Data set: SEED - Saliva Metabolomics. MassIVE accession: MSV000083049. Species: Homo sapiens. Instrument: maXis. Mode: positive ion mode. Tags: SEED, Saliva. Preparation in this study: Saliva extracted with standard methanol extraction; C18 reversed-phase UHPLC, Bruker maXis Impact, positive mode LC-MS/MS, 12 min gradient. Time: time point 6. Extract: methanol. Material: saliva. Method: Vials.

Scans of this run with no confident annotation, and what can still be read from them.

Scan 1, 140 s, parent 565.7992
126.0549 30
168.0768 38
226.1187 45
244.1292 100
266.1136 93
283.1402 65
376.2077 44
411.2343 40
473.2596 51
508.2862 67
Fragments with one fitting formula: 168.0768 C7H10N3O2+. No formula scored well. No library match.

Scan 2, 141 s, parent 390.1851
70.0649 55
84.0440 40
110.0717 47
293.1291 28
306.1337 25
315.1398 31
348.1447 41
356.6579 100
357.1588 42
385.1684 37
Fragments with one fitting formula: 84.0440 C4H6NO+, 70.0649 C4H8N+. No formula scored well. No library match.

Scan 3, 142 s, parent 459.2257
70.0649 51 C4H8N+
126.0552 25 C6H8NO2+
127.0865 92 C6H11N2O+
147.0762 43 C5H11N2O3+
155.0817 90
167.0818 22 C8H11N2O2+
195.1126 21
244.1288 100
252.1335 21
423.1976 22
Best ion formula, uncertain: C23H31N4O6+. This spectrum alone may not be enough to confirm it. Estimated probability 0.54.
Candidates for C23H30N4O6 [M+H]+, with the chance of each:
CC(=O)NCC(=O)N1CCCC1C(=O)NC(Cc1ccccc1)C(=O)N1CCCC1C(=O)O (in silico) (0.10)
not listed (0.90)

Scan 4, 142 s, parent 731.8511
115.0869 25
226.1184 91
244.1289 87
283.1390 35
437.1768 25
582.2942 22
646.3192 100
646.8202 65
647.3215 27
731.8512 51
Fragments with one fitting formula: 115.0869 C5H11N2O+. No formula scored well. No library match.

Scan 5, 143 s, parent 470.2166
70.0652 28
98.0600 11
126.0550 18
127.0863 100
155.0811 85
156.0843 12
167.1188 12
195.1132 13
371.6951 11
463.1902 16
Fragments with one fitting formula: 167.1188 C9H15N2O+, 70.0652 C4H8N+. No formula scored well. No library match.

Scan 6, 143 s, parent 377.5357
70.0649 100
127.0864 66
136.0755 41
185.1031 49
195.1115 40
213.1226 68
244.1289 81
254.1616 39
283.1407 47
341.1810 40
Fragments with one fitting formula: 70.0649 C4H8N+. No formula scored well. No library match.

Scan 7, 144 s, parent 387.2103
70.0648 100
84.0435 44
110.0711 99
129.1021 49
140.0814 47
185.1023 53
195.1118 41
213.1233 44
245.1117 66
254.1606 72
Fragments with one fitting formula: 110.0711 C5H8N3+, 70.0648 C4H8N+. No formula scored well. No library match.

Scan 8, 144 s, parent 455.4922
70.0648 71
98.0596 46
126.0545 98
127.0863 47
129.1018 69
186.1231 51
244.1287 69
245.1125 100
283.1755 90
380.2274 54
Fragments with one fitting formula: 70.0648 C4H8N+. No formula scored well. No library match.

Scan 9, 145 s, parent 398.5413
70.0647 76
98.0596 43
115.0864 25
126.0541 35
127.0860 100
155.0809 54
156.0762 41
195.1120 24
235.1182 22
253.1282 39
Fragments with one fitting formula: 115.0864 C5H11N2O+, 70.0647 C4H8N+. No formula scored well. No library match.

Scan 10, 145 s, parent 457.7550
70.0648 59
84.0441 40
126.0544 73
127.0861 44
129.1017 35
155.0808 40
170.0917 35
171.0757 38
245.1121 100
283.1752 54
Fragments with one fitting formula: 84.0441 C4H6NO+, 70.0648 C4H8N+. No formula scored well. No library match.

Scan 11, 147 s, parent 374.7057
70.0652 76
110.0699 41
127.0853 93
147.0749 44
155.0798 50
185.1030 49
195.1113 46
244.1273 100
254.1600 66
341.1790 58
Fragments with one fitting formula: 70.0652 C4H8N+. No formula scored well. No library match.

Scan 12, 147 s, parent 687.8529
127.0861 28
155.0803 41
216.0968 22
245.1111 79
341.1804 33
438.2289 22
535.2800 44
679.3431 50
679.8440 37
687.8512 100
No formula scored well. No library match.

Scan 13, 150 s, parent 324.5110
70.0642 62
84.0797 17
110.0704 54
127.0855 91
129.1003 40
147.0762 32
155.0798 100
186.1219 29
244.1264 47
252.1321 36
No formula scored well. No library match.

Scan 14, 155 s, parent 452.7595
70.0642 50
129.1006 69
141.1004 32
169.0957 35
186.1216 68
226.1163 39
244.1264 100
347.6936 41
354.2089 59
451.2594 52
No formula scored well. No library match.

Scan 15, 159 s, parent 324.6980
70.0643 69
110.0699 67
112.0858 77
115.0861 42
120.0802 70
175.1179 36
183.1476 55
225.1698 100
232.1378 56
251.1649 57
No formula scored well. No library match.

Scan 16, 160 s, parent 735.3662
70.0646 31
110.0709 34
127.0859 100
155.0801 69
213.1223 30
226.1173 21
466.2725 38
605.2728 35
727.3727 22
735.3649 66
Fragments with one fitting formula: 110.0709 C5H8N3+, 70.0646 C4H8N+. No formula scored well. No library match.

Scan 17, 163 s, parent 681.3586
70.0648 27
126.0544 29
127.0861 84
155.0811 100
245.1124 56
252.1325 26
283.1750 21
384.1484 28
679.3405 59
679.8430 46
Fragments with one fitting formula: 70.0648 C4H8N+. No formula scored well. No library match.

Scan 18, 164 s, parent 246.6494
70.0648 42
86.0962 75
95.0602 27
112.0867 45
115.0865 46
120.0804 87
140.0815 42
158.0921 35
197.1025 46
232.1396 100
No formula scored well. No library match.

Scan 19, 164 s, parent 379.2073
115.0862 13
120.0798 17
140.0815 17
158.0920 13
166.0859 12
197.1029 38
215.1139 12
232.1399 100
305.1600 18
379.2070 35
The ion is C17H27N6O4+.

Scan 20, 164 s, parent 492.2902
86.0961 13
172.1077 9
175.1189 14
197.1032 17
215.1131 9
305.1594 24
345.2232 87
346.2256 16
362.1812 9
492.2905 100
Fragments with one fitting formula: 86.0961 C5H12N+. No formula scored well. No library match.

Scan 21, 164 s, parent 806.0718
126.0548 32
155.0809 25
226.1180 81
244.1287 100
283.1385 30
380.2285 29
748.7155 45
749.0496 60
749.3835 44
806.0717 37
No formula scored well. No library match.

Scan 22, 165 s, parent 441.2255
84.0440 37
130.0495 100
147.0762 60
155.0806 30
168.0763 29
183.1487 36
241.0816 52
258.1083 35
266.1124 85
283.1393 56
Fragments with one fitting formula: 147.0762 C5H11N2O3+, 130.0495 C5H8NO3+, 84.0440 C4H6NO+. No formula scored well. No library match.

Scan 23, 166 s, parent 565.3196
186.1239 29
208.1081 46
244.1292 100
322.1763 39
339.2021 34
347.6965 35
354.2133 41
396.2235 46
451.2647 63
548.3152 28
No formula scored well. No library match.

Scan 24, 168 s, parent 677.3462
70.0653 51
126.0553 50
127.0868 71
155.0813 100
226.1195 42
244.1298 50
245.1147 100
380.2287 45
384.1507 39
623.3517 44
Fragments with one fitting formula: 70.0653 C4H8N+. No formula scored well. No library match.

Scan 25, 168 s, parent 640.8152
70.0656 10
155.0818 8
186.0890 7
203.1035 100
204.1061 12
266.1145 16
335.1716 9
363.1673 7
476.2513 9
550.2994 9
Fragments with one fitting formula: 70.0656 C4H8N+. No formula scored well. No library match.

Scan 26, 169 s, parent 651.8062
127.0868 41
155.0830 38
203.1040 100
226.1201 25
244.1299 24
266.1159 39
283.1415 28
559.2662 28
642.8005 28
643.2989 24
No formula scored well. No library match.

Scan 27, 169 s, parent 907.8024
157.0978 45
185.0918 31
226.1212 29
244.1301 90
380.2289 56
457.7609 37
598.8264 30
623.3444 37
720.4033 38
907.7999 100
Fragments with one fitting formula: 157.0978 C7H13N2O2+. No formula scored well. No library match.

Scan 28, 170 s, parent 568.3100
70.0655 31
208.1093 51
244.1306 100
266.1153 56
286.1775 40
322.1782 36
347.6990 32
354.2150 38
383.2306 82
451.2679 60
Fragments with one fitting formula: 70.0655 C4H8N+. No formula scored well. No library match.

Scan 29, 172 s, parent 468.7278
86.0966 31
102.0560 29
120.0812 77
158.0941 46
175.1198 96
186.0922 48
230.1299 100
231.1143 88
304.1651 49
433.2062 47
Fragments with one fitting formula: 120.0812 C8H10N+, 102.0560 C4H8NO2+, 86.0966 C5H12N+. No formula scored well. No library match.

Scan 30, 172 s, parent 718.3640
167.0827 42 C8H11N2O2+
185.0933 46 C8H13N2O3+
266.1521 78
284.1627 71
365.1482 43
383.1595 60
482.2267 100
500.2371 46
502.2895 66
613.3218 48 C27H45N6O10+ (loss of C3H7NO3)
C30H52N7O13+; most likely C30H51N7O13 as [M+H]+. No structure assigned. Estimated probability 0.73.
